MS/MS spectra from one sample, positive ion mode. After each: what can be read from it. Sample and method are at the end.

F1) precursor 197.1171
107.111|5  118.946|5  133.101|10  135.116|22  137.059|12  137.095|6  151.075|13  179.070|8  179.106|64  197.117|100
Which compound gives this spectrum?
[M+H]+ of C11H16O3; probably Loliolide, CC1(C)CC(O)CC2(C)OC(=O)C=C12 or a near isomer. Likely class: Benzofurans. Elutes at 0.1 min.
Possible structures for C11H16O3 [M+H]+ (probability): Loliolide, CC1(C)CC(O)CC2(C)OC(=O)C=C12 0.41; something else 0.59

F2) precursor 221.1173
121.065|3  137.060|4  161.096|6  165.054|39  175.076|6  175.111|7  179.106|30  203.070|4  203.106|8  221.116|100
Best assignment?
Fragments: 203.106 C13H15O2+, 179.106 C11H15O2+, 175.111 C12H15O+, 165.054 C9H9O3+. Ion C13H17O3+, likely [M+H]+ of C13H16O3; structure open. Elutes at 0.3 min.

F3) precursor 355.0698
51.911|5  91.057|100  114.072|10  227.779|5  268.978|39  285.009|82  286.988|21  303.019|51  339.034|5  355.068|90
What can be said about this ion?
Likely siloxane background ion. A better scan would help confirm this. Elutes at 0.3 min.

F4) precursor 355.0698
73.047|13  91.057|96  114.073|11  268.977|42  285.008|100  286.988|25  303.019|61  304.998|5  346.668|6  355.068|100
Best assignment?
Likely siloxane background ion. A better scan would help confirm this. Elutes at 0.3 min.

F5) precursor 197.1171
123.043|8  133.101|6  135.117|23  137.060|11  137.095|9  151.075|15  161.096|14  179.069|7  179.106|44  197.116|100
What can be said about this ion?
Tentatively Loliolide, CC1(C)CC(O)CC2(C)OC(=O)C=C12 (C11H16O3, [M+H]+). Elutes at 0.3 min.
Possible structures for C11H16O3 [M+H]+ (probability): Loliolide, CC1(C)CC(O)CC2(C)OC(=O)C=C12 0.59; something else 0.41

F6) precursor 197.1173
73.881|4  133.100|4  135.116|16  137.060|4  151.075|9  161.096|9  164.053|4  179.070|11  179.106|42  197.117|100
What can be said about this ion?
[M+H]+ of C11H16O3, probably Loliolide, CC1(C)CC(O)CC2(C)OC(=O)C=C12. A better scan would help confirm this. Elutes at 0.4 min.
Possible structures for C11H16O3 [M+H]+ (probability): Loliolide, CC1(C)CC(O)CC2(C)OC(=O)C=C12 0.82; something else 0.18

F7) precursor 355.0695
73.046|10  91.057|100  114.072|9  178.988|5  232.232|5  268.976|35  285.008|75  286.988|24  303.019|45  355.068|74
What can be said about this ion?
Likely siloxane background ion. A better scan would help confirm this. Elutes at 0.5 min.

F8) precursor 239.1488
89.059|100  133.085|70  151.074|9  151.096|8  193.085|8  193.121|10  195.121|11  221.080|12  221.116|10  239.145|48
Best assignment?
Tentatively pentaethylene glycol, OCCOCCOCCOCCOCCO (C10H22O6, [M+H]+). A better scan would help confirm this. Elutes at 0.5 min.
Possible structures for C10H22O6 [M+H]+ (probability): pentaethylene glycol, OCCOCCOCCOCCOCCO 0.63; something else 0.37

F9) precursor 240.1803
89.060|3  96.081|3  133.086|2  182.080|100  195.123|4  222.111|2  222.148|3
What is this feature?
The ion is C10H26NO5+. A better scan would help confirm this. Elutes at 0.9 min.

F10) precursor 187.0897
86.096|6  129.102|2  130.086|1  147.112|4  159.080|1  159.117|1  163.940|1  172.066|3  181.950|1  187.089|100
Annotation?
Ion formula probably C8H15N2OS+. Elutes at 1.0 min.

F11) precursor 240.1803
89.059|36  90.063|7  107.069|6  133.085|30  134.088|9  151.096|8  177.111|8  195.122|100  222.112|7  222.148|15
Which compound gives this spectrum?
[M+NH4]+ of C10H22O5, probably 3,6,9,12-Tetraoxatetradecan-1-ol, CCOCCOCCOCCOCCO. Likely class: Organooxygen compounds. Elutes at 1.1 min.
Possible structures for C10H22O5 [M+NH4]+ (probability): 3,6,9,12-Tetraoxatetradecan-1-ol, CCOCCOCCOCCOCCO 0.71; something else 0.29

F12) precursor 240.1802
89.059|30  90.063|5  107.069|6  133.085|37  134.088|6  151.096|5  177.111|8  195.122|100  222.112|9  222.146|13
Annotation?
Peaks explained: 195.122 C8H19O5+, 177.111 C8H17O4+, 107.069 C4H11O3+, 89.059 C4H9O2+. [M+NH4]+ of C10H22O5, probably 3,6,9,12-Tetraoxatetradecan-1-ol, CCOCCOCCOCCOCCO. Likely class: Organooxygen compounds. Elutes at 1.1 min.
Possible structures for C10H22O5 [M+NH4]+ (probability): 3,6,9,12-Tetraoxatetradecan-1-ol, CCOCCOCCOCCOCCO 0.71; something else 0.29

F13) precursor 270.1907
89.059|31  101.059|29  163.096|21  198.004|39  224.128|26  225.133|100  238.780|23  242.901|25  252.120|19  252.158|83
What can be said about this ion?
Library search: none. No formula scored well. Elutes at 1.2 min.

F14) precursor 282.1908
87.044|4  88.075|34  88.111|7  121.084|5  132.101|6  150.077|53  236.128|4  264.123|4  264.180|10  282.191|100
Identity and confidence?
Ion C12H28NO6+, likely [M+H]+ of C12H27NO6; structure open. A better scan would help confirm this. Elutes at 1.2 min.

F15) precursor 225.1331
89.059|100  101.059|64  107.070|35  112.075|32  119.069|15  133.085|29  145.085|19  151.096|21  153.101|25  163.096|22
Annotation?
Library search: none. No formula scored well. By mass alone: 153.101 C8H13N2O+, 133.085 C6H13O3+, 112.075 C6H10NO+, 107.070 C4H11O3+, 89.059 C4H9O2+. Often a marker: 133.085 (polyethylene glycol unit), 89.059 (polyethylene glycol unit); isomers are possible. Elutes at 1.2 min.

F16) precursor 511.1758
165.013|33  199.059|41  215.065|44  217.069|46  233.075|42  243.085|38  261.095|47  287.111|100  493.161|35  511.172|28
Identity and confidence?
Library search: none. No formula scored well. Elutes at 1.2 min.

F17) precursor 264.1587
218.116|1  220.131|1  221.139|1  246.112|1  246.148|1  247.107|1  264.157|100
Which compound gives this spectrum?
Ion formula probably C15H22NO3+. Elutes at 1.3 min.

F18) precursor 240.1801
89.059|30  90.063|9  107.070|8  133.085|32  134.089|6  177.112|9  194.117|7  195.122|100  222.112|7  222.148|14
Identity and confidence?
Ion C10H26NO5+, likely [M+NH4]+ of C10H22O5; structure open. Likely class: Organooxygen compounds. A better scan would help confirm this. Elutes at 1.3 min.
Possible structures for C10H22O5 [M+NH4]+ (probability): 3,6,9,12-Tetraoxatetradecan-1-ol, CCOCCOCCOCCOCCO 0.35; something else 0.65

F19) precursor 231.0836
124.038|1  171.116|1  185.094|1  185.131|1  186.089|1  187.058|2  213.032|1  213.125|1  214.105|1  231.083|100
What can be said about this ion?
Ion formula probably C8H16NaO6+. A better scan would help confirm this. Elutes at 1.4 min.

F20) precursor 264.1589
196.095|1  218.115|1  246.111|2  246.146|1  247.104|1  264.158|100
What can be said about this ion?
The ion is C15H22NO3+. A better scan would help confirm this. Elutes at 1.4 min.

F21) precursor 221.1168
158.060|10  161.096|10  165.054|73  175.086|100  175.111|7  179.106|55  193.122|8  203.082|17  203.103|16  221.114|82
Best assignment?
Main product ions: 179.106 C11H15O2+, 165.054 C9H9O3+, 161.096 C11H13O+. Ion formula probably C13H17O3+. Elutes at 1.5 min.

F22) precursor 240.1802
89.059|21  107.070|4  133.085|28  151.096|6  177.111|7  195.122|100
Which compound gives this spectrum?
Peaks explained: 195.122 C8H19O5+, 177.111 C8H17O4+, 151.096 C6H15O4+, 89.059 C4H9O2+. [M+NH4]+ of C10H22O5, probably 3,6,9,12-Tetraoxatetradecan-1-ol, CCOCCOCCOCCOCCO. Likely class: Organooxygen compounds. Elutes at 1.5 min.
Possible structures for C10H22O5 [M+NH4]+ (probability): 3,6,9,12-Tetraoxatetradecan-1-ol, CCOCCOCCOCCOCCO 0.73; something else 0.27

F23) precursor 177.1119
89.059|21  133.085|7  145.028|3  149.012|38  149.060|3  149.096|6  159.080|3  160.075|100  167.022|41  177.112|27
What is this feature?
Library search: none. No formula scored well. By mass alone: 133.085 C6H13O3+, 89.059 C4H9O2+. Often a marker: 89.059 (polyethylene glycol unit); isomers are possible. Elutes at 1.5 min.

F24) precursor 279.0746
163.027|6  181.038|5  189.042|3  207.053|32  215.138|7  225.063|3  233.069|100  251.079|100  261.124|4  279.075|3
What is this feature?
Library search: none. No formula scored well. Losses from the precursor: CO to 251.079, CH2O2 to 233.069. Elutes at 1.6 min.

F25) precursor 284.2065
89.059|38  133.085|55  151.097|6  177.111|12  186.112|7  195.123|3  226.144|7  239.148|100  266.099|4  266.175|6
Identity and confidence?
Tentatively 3,6,9,12,15-Pentaoxaheptadecan-1-ol, CCOCCOCCOCCOCCOCCO (C12H26O6, [M+NH4]+). Likely class: Organooxygen compounds. Elutes at 1.7 min.
Possible structures for C12H26O6 [M+NH4]+ (probability): 3,6,9,12,15-Pentaoxaheptadecan-1-ol, CCOCCOCCOCCOCCOCCO 0.53; something else 0.47

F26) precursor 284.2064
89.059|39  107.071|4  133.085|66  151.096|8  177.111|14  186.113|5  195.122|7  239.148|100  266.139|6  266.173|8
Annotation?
Tentatively 3,6,9,12,15-Pentaoxaheptadecan-1-ol, CCOCCOCCOCCOCCOCCO (C12H26O6, [M+NH4]+). Likely class: Organooxygen compounds. Elutes at 1.7 min.
Possible structures for C12H26O6 [M+NH4]+ (probability): 3,6,9,12,15-Pentaoxaheptadecan-1-ol, CCOCCOCCOCCOCCOCCO 0.53; something else 0.47

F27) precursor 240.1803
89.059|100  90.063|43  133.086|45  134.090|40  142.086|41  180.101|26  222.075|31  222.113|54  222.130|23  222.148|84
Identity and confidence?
The ion is C10H26NO5+. A better scan would help confirm this. Elutes at 1.8 min.

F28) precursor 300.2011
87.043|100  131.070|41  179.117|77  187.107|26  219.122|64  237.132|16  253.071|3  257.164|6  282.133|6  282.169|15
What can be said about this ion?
Tentatively Hexaethylene glycol, OCCOCCOCCOCCOCCOCCO (C12H26O7, [M+NH4]+). Elutes at 1.8 min.
Possible structures for C12H26O7 [M+NH4]+ (probability): Hexaethylene glycol, OCCOCCOCCOCCOCCOCCO 0.57; something else 0.43

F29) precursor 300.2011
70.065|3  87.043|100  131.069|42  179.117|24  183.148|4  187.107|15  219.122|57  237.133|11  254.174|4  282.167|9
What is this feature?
Tentatively Hexaethylene glycol, OCCOCCOCCOCCOCCOCCO (C12H26O7, [M+NH4]+). Elutes at 1.8 min.
Possible structures for C12H26O7 [M+NH4]+ (probability): Hexaethylene glycol, OCCOCCOCCOCCOCCOCCO 0.59; something else 0.41

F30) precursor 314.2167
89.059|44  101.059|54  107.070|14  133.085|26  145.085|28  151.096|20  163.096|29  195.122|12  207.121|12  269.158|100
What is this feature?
Fragments: 269.158 C11H25O7+, 163.096 C7H15O4+, 101.059 C5H9O2+, 89.059 C4H9O2+. Ion C13H32NO7+, likely [M+NH4]+ of C13H28O7; structure open. Elutes at 1.8 min.

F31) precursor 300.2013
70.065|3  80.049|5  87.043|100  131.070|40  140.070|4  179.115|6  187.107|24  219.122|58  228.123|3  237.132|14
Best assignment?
Tentatively Hexaethylene glycol, OCCOCCOCCOCCOCCOCCO (C12H26O7, [M+NH4]+). Elutes at 2.0 min.
Possible structures for C12H26O7 [M+NH4]+ (probability): Hexaethylene glycol, OCCOCCOCCOCCOCCOCCO 0.59; something else 0.41

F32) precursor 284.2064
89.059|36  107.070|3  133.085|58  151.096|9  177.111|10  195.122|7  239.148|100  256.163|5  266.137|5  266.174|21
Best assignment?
Tentatively 3,6,9,12,15-Pentaoxaheptadecan-1-ol, CCOCCOCCOCCOCCOCCO (C12H26O6, [M+NH4]+). Likely class: Organooxygen compounds. Elutes at 2.1 min.
Possible structures for C12H26O6 [M+NH4]+ (probability): 3,6,9,12,15-Pentaoxaheptadecan-1-ol, CCOCCOCCOCCOCCOCCO 0.53; something else 0.47

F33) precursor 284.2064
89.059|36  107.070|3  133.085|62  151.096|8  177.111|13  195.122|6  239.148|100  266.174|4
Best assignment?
Fragments: 239.148 C10H23O6+, 133.085 C6H13O3+. Tentatively 3,6,9,12,15-Pentaoxaheptadecan-1-ol, CCOCCOCCOCCOCCOCCO (C12H26O6, [M+NH4]+). Likely class: Organooxygen compounds. Elutes at 2.1 min.
Possible structures for C12H26O6 [M+NH4]+ (probability): 3,6,9,12,15-Pentaoxaheptadecan-1-ol, CCOCCOCCOCCOCCOCCO 0.54; something else 0.46

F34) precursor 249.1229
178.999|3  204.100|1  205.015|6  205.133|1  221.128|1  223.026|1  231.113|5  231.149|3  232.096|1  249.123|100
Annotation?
Ion formula probably C13H17N2O3+. Elutes at 2.1 min.

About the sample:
Source given for the study: environmental samples
Instrument: LTQ Orbitrap Elite
Study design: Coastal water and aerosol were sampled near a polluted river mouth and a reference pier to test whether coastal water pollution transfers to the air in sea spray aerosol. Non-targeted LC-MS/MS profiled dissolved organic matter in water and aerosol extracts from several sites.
Latitude and longitude as deposited: 32.63 N, 117.14 W
Extract: PPL solid-phase extraction
Material: seawater or river water
Setting: surf zone
Method: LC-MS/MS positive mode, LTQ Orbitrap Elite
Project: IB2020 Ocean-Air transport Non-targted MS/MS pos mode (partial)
